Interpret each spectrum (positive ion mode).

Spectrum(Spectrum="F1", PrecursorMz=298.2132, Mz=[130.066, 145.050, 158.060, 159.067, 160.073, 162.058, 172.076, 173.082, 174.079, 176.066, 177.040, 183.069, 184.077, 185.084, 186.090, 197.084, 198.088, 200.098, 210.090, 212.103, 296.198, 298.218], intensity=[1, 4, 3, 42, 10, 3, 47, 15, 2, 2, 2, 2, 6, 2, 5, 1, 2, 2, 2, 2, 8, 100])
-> [M+H]+ of C20H27NO; a weak lead is CCCCCCCCC=CCc1cc(=O)c2ccccc2[nH]1 or something close to it. Likely class: Quinolines and derivatives. RT 4.4 min.
Peak assignments: m/z 298.218 C20H28NO+ (precursor); m/z 186.090 C12H12NO+; m/z 184.077 C12H10NO+; m/z 172.076 C11H10NO+; m/z 158.060 C10H8NO+
Possible structures for C20H27NO [M+H]+ (probability): CCCCCCCCC=CCc1cc(=O)c2ccccc2[nH]1 51%; 2-[(E)-dec-1-enyl]-1-methylquinolin-4-one, CCCCCCCCC=Cc1cc(=O)c2ccccc2n1C 6%; 2-octyl-1-prop-1-enylquinolin-4-one, CC=Cn1c(CCCCCCCC)cc(=O)c2ccccc21 4%; none of these 39%

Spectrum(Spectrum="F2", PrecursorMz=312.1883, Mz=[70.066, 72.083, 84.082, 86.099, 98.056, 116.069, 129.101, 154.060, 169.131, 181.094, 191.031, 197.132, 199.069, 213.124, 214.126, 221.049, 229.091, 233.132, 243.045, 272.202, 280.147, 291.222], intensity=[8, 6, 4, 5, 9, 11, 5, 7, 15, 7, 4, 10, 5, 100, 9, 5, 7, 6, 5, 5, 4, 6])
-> [M+H]+ of C15H25N3O4; a weak lead is Val-pro-pro, CC(C)C(N)C(=O)N1CCCC1C(=O)N1CCCC1C(=O)O or something close to it. RT 1.7 min.
Peak assignments: m/z 213.124 C10H17N2O3+ (loss of C5H9NO); m/z 199.069 C8H11N2O4+; m/z 154.060 C6H8N3O2+; m/z 129.101 C6H13N2O+; m/z 116.069 C5H10NO2+; m/z 70.066 C4H8N+
Possible structures for C15H25N3O4 [M+H]+ (probability): Val-pro-pro, CC(C)C(N)C(=O)N1CCCC1C(=O)N1CCCC1C(=O)O 53%; none of these 47%

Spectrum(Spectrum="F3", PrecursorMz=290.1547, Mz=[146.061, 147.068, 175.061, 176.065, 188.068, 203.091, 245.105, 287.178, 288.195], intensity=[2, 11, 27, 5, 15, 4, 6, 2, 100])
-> Reads as calcium adduct ion (CaC13H29NOCl+). RT 5.1 min.

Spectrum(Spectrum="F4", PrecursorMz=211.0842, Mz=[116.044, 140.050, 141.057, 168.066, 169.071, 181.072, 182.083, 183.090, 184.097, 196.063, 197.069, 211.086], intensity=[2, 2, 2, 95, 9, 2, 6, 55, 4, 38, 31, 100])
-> Likely Pyocyanin, C[n+]1c2ccccc2nc2c([O-])cccc21 (C13H10N2O, [M+H]+). RT 1.7 min.
Peak assignments: m/z 211.086 C13H11N2O+ (precursor); m/z 197.069 C12H9N2O+ (loss of CH2); m/z 183.090 C12H11N2+ (loss of CO)
Possible structures for C13H10N2O [M+H]+ (probability): Pyocyanin, C[n+]1c2ccccc2nc2c([O-])cccc21 90%; none of these 10%

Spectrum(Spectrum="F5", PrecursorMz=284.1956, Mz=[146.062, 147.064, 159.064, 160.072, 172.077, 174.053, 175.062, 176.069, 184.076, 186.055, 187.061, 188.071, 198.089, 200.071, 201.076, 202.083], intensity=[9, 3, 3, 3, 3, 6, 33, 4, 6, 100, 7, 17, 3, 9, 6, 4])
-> Reads as calcium adduct ion (CaC13H30N3O+). RT 4.8 min.

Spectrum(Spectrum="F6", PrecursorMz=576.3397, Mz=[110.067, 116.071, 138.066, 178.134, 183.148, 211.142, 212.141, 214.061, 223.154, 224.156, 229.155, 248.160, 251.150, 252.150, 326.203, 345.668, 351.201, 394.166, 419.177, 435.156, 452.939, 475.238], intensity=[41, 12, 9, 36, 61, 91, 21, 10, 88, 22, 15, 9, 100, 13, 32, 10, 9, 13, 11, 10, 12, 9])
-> Best ion formula, uncertain: C29H46N5O7+. Another ion of the same compound would help confirm this. RT 2.5 min.
Peak assignments: m/z 419.177 C21H27N2O7+; m/z 351.201 C17H27N4O4+; m/z 326.203 C11H28N5O6+; m/z 248.160 C10H22N3O4+; m/z 229.155 C11H21N2O3+; m/z 214.061 C11H8N3O2+; m/z 178.134 C10H16N3+; m/z 138.066 C6H8N3O+; m/z 116.071 C5H10NO2+

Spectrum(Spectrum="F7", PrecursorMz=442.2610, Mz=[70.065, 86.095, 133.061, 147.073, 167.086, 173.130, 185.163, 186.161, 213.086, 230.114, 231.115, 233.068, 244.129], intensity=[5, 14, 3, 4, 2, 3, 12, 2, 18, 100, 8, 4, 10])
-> C20H36N5O6+; most likely C20H35N5O6 as [M+H]+. No structure assigned. RT 1.7 min.
Peak assignments: m/z 244.129 C10H18N3O4+; m/z 230.114 C9H16N3O4+; m/z 86.095 C5H12N+; m/z 70.065 C4H8N+
Possible structures for C20H35N5O6 [M+H]+ (probability): CCC(C)C(N)C(=O)NC(C(=O)N1CCCC1C(=O)NC(CC(N)=O)C(=O)O)C(C)C (in silico) 10%; CC(C)CC(N)C(=O)NC(C(=O)N1CCCC1C(=O)NC(CC(N)=O)C(=O)O)C(C)C (in silico) 5%; none of these 85%

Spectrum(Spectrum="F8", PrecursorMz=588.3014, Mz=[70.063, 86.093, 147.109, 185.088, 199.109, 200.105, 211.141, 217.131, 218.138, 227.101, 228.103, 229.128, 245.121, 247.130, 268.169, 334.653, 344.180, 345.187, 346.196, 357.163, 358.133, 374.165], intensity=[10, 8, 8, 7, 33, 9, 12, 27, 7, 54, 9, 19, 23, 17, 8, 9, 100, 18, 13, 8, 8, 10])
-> C29H42N5O8+; most likely C29H41N5O8 as [M+H]+. No structure assigned. A better scan would help confirm this. RT 2.6 min.
Peak assignments: m/z 374.165 C14H24N5O7+; m/z 358.133 C13H20N5O7+; m/z 357.163 C16H25N2O7+; m/z 268.169 C18H22NO+; m/z 229.128 C9H17N4O3+; m/z 211.141 C6H19N4O4+; m/z 199.109 C9H15N2O3+

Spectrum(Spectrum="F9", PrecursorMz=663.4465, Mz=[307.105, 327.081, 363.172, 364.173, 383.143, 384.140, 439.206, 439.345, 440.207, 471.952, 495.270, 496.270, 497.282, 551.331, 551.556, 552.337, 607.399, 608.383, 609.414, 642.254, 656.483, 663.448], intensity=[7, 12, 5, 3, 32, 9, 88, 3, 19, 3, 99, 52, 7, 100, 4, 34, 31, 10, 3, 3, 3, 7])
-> Likely Tris(2,4-di-tert-butylphenyl)phosphate, CC(C)(C)c1ccc(OP(=O)(Oc2ccc(C(C)(C)C)cc2C(C)(C)C)Oc2ccc(C(C)(C)C)cc2C(C)(C)C)c(C(C)(C)C)c1 (C42H63O4P, [M+H]+). RT 7.6 min.
Peak assignments: m/z 663.448 C42H64O4P+ (precursor); m/z 551.331 C34H48O4P+; m/z 497.282 C30H42O4P+; m/z 495.270 C30H40O4P+; m/z 439.206 C26H32O4P+; m/z 383.143 C22H24O4P+
Possible structures for C42H63O4P [M+H]+ (probability): Tris(2,4-di-tert-butylphenyl)phosphate, CC(C)(C)c1ccc(OP(=O)(Oc2ccc(C(C)(C)C)cc2C(C)(C)C)Oc2ccc(C(C)(C)C)cc2C(C)(C)C)c(C(C)(C)C)c1 83%; none of these 17%

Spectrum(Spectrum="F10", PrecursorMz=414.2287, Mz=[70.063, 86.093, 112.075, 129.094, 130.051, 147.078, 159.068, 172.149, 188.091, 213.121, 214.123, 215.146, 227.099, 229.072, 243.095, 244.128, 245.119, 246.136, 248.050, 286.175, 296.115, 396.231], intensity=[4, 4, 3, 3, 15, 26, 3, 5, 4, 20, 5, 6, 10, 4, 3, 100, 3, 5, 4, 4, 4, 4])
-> Best ion formula, uncertain: C24H32NO5+. Another ion of the same compound would help confirm this. RT 1.8 min.
Peak assignments: m/z 246.136 C11H20NO5+; m/z 215.146 C15H19O+; m/z 188.091 C8H14NO4+; m/z 130.051 C5H8NO3+

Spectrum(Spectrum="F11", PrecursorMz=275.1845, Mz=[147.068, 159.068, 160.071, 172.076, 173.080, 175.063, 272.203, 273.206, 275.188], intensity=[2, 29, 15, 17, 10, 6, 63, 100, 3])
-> Best ion formula, uncertain: C17H24NO2+. What was isolated is the M+1 isotope of that ion. RT 4.5 min.

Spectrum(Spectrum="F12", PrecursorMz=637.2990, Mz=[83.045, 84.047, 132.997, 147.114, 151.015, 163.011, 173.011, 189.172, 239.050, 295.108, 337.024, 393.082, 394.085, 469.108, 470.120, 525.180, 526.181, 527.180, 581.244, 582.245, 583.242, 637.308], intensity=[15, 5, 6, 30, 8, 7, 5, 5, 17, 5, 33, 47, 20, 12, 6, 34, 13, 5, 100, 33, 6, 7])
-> [M+Na]+ of C23H46N6O13; a weak lead is Neomycin, NCC1OC(OC2C(CO)OC(OC3C(O)C(N)CC(N)C3OC3OC(CN)C(O)C(O)C3N)C2O)C(N)C(O)C1O or something close to it. RT 6.3 min.
Peak assignments: m/z 637.308 C23H46N6NaO13+ (precursor); m/z 581.244 C19H38N6NaO13+ (loss of C4H8); m/z 525.180 C15H30N6NaO13+
Possible structures for C23H46N6O13 [M+Na]+ (probability): Neomycin, NCC1OC(OC2C(CO)OC(OC3C(O)C(N)CC(N)C3OC3OC(CN)C(O)C(O)C3N)C2O)C(N)C(O)C1O 58%; none of these 42%

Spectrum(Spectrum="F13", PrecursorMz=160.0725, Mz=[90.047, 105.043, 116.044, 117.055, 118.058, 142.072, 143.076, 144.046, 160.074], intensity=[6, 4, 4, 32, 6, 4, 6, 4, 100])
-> Best ion formula, uncertain: C8H11NNaO+. A better scan would help confirm this. RT 2.0 min.
Possible structures for C8H11NO [M+Na]+ (probability): 4-Methoxy-2-methylaniline, COc1ccc(N)c(C)c1 29%; none of these 71%

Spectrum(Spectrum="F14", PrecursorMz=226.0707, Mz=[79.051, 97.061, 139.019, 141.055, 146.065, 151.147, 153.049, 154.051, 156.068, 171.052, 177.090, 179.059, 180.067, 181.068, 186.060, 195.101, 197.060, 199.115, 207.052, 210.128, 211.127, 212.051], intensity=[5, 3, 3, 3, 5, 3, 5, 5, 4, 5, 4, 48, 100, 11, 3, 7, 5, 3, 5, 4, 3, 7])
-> Likely phenazine-1-carboxylic acid, O=C(O)c1cccc2nc3ccccc3nc12 (C13H8N2O2, [M+H]+). What was isolated is the M+1 isotope of that ion. RT 3.8 min.

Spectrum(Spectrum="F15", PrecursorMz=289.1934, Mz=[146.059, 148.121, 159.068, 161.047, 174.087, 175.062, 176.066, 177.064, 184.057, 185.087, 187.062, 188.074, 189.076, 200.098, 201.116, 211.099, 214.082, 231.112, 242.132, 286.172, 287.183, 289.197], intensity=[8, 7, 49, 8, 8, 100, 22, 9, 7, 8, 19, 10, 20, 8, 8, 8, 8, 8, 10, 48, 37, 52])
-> Best ion formula, uncertain: C17H25N2O2+. RT 6.6 min.
Peak assignments: m/z 231.112 C13H15N2O2+ (loss of C4H10); m/z 146.059 C9H8NO+

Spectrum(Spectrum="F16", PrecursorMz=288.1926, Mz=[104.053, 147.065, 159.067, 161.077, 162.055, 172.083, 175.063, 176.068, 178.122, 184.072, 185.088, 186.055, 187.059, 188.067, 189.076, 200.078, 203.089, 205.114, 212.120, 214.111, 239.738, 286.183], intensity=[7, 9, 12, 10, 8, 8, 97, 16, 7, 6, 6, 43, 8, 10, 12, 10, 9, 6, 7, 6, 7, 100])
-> The ion is C18H26NO2+. RT 7.9 min.

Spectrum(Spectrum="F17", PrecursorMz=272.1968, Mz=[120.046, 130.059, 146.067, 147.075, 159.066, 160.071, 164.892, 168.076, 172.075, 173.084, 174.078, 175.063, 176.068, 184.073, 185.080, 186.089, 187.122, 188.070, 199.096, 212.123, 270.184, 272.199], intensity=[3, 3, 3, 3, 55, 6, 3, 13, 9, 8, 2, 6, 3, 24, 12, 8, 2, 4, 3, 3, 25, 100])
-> Reads as magnesium adduct ion (MgC13H27N3Na+). A better scan would help confirm this. RT 8.4 min.

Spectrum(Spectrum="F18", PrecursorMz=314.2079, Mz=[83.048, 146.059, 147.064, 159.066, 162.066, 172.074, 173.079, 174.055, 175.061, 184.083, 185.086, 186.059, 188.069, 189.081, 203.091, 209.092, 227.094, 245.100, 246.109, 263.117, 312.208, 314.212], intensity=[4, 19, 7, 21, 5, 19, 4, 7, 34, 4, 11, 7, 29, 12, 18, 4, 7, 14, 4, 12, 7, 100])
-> Best ion formula, uncertain: C20H28NO2+. RT 5.1 min.
Peak assignments: m/z 188.069 C11H10NO2+; m/z 174.055 C10H8NO2+; m/z 172.074 C11H10NO+; m/z 146.059 C9H8NO+; m/z 83.048 C5H7O+
Possible structures for C20H27NO2 [M+H]+ (probability): 1-hydroxy-2-[(Z)-undec-4-enyl]quinolin-4-one, CCCCCCC=CCCCc1cc(=O)c2ccccc2n1O 43%; none of these 57%

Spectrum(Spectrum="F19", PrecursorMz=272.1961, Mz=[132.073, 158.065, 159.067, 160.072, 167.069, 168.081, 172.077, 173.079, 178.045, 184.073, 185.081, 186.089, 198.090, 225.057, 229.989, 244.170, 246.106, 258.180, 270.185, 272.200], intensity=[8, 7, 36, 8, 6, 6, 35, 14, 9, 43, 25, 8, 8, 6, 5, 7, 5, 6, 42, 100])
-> Reads as magnesium adduct ion (MgC13H27N3Na+). A better scan would help confirm this. RT 6.1 min.

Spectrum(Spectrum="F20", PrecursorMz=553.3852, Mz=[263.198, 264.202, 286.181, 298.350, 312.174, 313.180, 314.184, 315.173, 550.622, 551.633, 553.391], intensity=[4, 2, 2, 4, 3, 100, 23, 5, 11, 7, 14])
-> Best ion formula, uncertain: C30H58NaO5S+. RT 7.8 min.
Possible structures for C30H58O5S [M+Na]+ (probability): Didodecyl 3,3'-sulphinylbispropionate, CCCCCCCCCCCCOC(=O)CC[S+]([O-])CCC(=O)OCCCCCCCCCCCC 37%; none of these 63%

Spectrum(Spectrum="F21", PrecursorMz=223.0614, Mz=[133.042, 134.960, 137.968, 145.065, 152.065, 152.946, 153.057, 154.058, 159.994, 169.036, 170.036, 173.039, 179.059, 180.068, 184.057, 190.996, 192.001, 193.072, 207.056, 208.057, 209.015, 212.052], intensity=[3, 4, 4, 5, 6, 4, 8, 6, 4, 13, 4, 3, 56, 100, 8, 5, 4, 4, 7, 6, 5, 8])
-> Reads as calcium adduct ion (CaC10H15O3+). A better scan would help confirm this. RT 3.7 min.

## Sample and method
Organism or sample type: Pseudomonas aeruginosa
Mass spectrometer: microTOF LC
Strain: PA14
Genotype: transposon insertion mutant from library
Extract: ethyl acetate/methanol
Title: P aeruginosa PA14 transposon library ethyl acetate/methanol extractions
Keywords: proteomics
